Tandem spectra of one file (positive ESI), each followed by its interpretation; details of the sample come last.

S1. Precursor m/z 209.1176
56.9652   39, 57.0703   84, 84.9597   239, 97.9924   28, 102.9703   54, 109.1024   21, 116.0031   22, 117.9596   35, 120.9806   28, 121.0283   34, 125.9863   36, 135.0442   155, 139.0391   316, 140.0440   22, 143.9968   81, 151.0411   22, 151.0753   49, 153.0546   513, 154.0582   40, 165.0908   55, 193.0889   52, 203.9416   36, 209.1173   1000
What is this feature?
Ion formula probably C12H17O3+. May be an in-source fragment. RT 4.5 min.

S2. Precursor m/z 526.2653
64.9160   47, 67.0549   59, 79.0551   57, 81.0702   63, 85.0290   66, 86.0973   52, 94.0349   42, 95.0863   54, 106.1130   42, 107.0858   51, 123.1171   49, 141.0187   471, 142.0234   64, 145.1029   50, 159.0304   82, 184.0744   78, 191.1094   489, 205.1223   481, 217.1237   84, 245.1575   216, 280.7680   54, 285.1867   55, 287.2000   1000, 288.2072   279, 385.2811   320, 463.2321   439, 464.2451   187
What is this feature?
Likely formula C26H36O10 ([M+NH4]+, ion C26H40NO10+). A better scan would help confirm this. RT 4.5 min.

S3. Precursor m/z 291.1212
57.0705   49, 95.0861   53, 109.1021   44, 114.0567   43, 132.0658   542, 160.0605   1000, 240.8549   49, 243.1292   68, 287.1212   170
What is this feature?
Ion formula C14H20NaO5+; adduct and structure open. This ion alone may not settle the call. Some main peaks are unassigned, so the spectrum may be mixed. RT 4.5 min.

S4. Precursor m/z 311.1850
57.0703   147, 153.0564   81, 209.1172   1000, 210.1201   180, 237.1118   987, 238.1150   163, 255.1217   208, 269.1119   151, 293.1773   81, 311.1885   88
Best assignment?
Fragment formulas: 255.1217 C13H19O5+, 237.1118 C13H17O4+, 209.1172 C12H17O3+, 57.0703 C4H9+. Likely formula C17H26O5 ([M+H]+, ion C17H27O5+). RT 4.5 min.

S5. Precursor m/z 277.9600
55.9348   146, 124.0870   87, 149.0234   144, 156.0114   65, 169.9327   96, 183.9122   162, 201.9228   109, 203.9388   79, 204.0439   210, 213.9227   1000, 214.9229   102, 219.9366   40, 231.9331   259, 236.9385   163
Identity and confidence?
Likely inorganic or metal-containing ion. RT 4.5 min.

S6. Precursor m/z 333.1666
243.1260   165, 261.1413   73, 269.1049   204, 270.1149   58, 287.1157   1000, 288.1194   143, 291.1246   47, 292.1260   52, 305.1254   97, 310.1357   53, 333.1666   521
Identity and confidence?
Ion formula probably C17H26NaO5+. This ion alone may not settle the call. Some main peaks are unassigned, so the spectrum may be mixed. RT 4.5 min.

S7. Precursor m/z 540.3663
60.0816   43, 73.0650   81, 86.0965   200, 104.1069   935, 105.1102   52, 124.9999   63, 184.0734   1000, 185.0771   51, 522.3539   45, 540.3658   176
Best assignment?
Fragment formulas: 184.0734 C5H15NO4P+, 104.1069 C5H14NO+, 86.0965 C5H12N+. Likely formula C26H54NO8P ([M+H]+, ion C26H55NO8P+). Class: Glycerophospholipids. RT 4.6 min.

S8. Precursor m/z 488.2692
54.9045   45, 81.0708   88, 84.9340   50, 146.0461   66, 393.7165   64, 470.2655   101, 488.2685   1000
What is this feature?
Ion formula probably C33H34N3O+. RT 4.4 min.

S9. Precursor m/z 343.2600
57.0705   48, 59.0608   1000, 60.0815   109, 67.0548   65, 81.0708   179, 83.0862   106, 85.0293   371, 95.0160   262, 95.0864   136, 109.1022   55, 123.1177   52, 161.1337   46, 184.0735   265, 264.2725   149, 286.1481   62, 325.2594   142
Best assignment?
Candidate ion formulas, none certain: C18H35N2O4+ 0.28. Fragments with one fitting formula: 85.0293 C4H5O2+, 81.0708 C6H9+, 59.0608 C2H7N2+. Possible markers: 85.0293 (the acylcarnitine marker). RT 4.5 min.

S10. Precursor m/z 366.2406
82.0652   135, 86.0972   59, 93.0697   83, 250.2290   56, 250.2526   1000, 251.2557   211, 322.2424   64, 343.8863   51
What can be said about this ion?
Assigned ions: 93.0697 C7H9+, 86.0972 C5H12N+, 82.0652 C5H8N+. Likely formula C17H36NO5P ([M+H]+, ion C17H37NO5P+). RT 4.6 min.

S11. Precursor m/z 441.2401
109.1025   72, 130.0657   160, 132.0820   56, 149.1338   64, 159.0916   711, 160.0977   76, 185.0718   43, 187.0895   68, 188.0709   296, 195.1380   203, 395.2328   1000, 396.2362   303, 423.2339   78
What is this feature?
Mass differences fit CH2O2 to 395.2328. Fragments with one fitting formula: 159.0916 C10H11N2+, 130.0657 C9H8N+. Possible markers: 159.0916 (tryptophan immonium), 130.0657 (indole methylene). RT 4.6 min.

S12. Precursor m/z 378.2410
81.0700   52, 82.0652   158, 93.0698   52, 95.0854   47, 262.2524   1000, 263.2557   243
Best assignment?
Peaks explained: 95.0854 C7H11+, 93.0698 C7H9+, 82.0652 C5H8N+, 81.0700 C6H9+. Ion formula C18H37NO5P+; adduct and structure open. RT 4.5 min.

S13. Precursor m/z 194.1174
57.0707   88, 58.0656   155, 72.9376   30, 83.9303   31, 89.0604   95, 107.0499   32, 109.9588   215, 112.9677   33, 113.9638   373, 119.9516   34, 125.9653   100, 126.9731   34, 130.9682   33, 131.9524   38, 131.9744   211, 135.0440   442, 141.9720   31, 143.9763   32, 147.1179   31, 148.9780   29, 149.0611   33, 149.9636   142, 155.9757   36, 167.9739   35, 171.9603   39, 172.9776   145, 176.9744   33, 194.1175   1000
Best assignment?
Fragment formulas: 135.0440 C8H7O2+, 107.0499 C7H7O+, 58.0656 C3H8N+, 57.0707 C4H9+. Ion formula probably C11H16NO2+. RT 4.4 min.

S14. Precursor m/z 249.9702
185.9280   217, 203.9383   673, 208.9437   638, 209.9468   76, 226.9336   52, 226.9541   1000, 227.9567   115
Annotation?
Likely inorganic or metal-containing ion. RT 4.4 min.

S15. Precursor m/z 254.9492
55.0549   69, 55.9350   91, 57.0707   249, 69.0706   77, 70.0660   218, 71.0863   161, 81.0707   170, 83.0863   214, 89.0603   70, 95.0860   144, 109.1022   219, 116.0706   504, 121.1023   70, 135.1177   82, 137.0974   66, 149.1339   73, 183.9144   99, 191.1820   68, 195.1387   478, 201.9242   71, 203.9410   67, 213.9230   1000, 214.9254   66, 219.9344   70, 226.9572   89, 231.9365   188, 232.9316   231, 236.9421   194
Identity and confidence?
Likely inorganic or metal-containing ion. A better scan would help confirm this. RT 4.4 min.

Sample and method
Organism: Homo sapiens
MS platform: Q Exactive
Study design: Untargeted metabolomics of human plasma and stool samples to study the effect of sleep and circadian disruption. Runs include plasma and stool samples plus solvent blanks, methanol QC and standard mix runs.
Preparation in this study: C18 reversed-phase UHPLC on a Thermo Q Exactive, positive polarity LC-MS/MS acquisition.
Method: C18 RP-UHPLC, positive mode, Q Exactive
Material: blood plasma
Project: ONR HumanStudy
Keywords: Sleep
